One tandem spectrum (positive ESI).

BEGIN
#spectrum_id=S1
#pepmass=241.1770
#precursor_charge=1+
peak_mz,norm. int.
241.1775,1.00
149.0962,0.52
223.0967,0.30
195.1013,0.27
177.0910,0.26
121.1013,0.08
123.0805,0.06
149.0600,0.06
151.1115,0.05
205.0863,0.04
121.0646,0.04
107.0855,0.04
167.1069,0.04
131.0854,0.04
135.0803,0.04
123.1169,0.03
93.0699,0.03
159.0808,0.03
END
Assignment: Tentative composition C12H26NaO3+. This scan alone may not settle the call. Some main peaks are unassigned, so the spectrum may be mixed. tR 566 s.

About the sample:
Source given for the study: environmental samples
Acquired on: Q Exactive
Study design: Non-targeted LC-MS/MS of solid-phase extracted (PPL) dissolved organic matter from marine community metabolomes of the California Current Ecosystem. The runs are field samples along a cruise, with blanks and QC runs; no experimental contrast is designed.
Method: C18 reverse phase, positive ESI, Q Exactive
Material: seawater dissolved organic matter
Extract: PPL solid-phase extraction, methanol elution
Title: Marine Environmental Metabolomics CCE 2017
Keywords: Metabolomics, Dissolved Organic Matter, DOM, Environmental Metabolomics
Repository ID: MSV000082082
